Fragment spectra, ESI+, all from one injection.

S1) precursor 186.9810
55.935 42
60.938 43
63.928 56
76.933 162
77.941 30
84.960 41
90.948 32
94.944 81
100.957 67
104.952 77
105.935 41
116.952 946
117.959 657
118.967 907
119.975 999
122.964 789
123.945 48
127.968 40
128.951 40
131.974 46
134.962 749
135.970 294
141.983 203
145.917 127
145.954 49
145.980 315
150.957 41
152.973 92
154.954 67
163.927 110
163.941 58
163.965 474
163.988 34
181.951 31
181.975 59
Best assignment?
Reads as inorganic or metal-containing ion. Confidence 0.80. Retention 616 s.

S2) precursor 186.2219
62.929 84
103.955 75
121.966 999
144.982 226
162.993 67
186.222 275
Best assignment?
Tentative composition C12H28N+. Much of the strong signal is not assigned to this ion. Retention 515 s.

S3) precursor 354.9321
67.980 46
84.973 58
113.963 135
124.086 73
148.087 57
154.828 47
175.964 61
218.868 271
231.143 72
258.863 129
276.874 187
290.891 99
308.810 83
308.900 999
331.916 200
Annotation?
Reads as inorganic or metal-containing ion. Confidence 0.80. Retention 615 s.

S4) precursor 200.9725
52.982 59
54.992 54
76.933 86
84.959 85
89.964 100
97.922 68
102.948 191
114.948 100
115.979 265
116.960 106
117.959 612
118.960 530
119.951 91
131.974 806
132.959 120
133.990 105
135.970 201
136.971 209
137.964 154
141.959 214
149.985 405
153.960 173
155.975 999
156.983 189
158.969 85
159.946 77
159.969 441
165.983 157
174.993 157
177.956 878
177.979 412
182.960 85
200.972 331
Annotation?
Reads as inorganic or metal-containing ion. Confidence 0.80. Retention 615 s.

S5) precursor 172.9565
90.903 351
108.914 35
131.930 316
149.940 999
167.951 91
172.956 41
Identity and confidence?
Reads as inorganic or metal-containing ion. Confidence 0.80. Retention 616 s.

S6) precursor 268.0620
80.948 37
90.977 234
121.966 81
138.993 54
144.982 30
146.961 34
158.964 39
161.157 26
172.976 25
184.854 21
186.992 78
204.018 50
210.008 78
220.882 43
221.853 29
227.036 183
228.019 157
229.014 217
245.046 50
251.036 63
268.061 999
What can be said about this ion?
Probably not a sample metabolite as such: iron adduct ion, FeC9H16N4O2+. Confidence 0.74. Retention 613 s.

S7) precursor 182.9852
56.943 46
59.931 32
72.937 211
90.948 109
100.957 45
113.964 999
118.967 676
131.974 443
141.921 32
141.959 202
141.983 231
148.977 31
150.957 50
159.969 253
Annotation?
Probably not a sample metabolite as such: iron adduct ion, FeC5H7N2O2+. Confidence 0.93. Retention 616 s.

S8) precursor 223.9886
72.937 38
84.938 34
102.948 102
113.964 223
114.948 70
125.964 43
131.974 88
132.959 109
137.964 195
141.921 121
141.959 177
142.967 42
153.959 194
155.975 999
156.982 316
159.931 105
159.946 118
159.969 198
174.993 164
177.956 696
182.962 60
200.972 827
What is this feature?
Reads as inorganic or metal-containing ion. Confidence 0.80. Retention 615 s.

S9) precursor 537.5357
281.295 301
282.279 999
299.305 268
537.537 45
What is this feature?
[M+H]+ of C34H68N2O2; probably N-[2-(hexadecanoylamino)ethyl]hexadecanamide, CCCCCCCCCCCCCCCC(=O)NCCNC(=O)CCCCCCCCCCCCCCC or a near isomer. Likely class: Fatty Acyls. Confidence 0.73. Retention 585 s.
Peak formulas, by exact mass: 281.295 C18H37N2+; 282.279 C18H36NO+; 299.305 C18H39N2O+; 537.537 precursor
Candidates for C34H68N2O2 [M+H]+, with the chance of each: N-[2-(hexadecanoylamino)ethyl]hexadecanamide, CCCCCCCCCCCCCCCC(=O)NCCNC(=O)CCCCCCCCCCCCCCC 0.73; 2-hexyl-N-[2-(2-hexyldecanoylamino)ethyl]decanamide, CCCCCCCCC(CCCCCC)C(=O)NCCNC(=O)C(CCCCCC)CCCCCCCC 0.04; not listed 0.23

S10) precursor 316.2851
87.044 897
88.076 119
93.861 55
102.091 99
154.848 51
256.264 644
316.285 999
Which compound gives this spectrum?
Tentatively 2-[dodecyl(2-hydroxyethyl)amino]ethyl acetate, CCCCCCCCCCCCN(CCO)CCOC(C)=O or a related isomer (C18H37NO3, [M+H]+). Confidence 0.51. Retention 513 s.
Peak formulas, by exact mass: 87.044 C4H7O2+; 88.076 C4H10NO+; 102.091 C5H12NO+; 256.264 C16H34NO+ (loss of C2H4O2); 316.285 precursor
Candidates for C18H37NO3 [M+H]+, with the chance of each: 2-[dodecyl(2-hydroxyethyl)amino]ethyl acetate, CCCCCCCCCCCCN(CCO)CCOC(C)=O 0.35; not listed 0.65

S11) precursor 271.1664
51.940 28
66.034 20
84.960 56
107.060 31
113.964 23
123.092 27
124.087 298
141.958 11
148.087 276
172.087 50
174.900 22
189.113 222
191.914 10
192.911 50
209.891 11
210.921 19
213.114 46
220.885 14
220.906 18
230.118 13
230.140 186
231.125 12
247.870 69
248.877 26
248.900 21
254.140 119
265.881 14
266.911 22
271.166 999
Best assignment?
Reads as inorganic or metal-containing ion. A better scan would help confirm this. Confidence 0.76. Retention 614 s.

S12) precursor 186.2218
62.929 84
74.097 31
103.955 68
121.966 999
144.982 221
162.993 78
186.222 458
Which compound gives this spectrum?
Tentative composition C12H28N+. Much of the strong signal is not assigned to this ion. Retention 568 s.

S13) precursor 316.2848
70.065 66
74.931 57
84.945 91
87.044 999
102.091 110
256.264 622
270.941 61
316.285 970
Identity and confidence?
Tentatively 2-[dodecyl(2-hydroxyethyl)amino]ethyl acetate, CCCCCCCCCCCCN(CCO)CCOC(C)=O or a related isomer (C18H37NO3, [M+H]+). Confidence 0.51. Retention 554 s.
Peak formulas, by exact mass: 70.065 C4H8N+; 87.044 C4H7O2+; 102.091 C5H12NO+; 256.264 C16H34NO+ (loss of C2H4O2); 316.285 precursor
Candidates for C18H37NO3 [M+H]+, with the chance of each: 2-[dodecyl(2-hydroxyethyl)amino]ethyl acetate, CCCCCCCCCCCCN(CCO)CCOC(C)=O 0.35; not listed 0.65

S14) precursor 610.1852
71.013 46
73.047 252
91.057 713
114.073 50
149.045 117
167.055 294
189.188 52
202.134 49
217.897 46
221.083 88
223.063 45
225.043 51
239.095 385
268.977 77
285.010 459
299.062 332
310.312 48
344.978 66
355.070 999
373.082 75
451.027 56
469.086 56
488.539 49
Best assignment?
Reads as siloxane background ion. Confidence 0.95. Retention 491 s.

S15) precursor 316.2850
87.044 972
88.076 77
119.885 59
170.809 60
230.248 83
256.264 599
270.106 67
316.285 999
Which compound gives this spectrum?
Tentatively 2-[dodecyl(2-hydroxyethyl)amino]ethyl acetate, CCCCCCCCCCCCN(CCO)CCOC(C)=O or a related isomer (C18H37NO3, [M+H]+). Confidence 0.51. Retention 533 s.
Peak formulas, by exact mass: 87.044 C4H7O2+; 88.076 C4H10NO+; 230.248 C14H32NO+ (loss of C4H6O2); 256.264 C16H34NO+ (loss of C2H4O2); 316.285 precursor
Candidates for C18H37NO3 [M+H]+, with the chance of each: 2-[dodecyl(2-hydroxyethyl)amino]ethyl acetate, CCCCCCCCCCCCN(CCO)CCOC(C)=O 0.35; not listed 0.65

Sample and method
Acquired on: Q Exactive
Drug class: beta-lactam
Extract: methanol-water (1:1)
Method: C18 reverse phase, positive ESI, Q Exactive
Treatment: Cephalexin
Material: drug tablet or capsule
Study: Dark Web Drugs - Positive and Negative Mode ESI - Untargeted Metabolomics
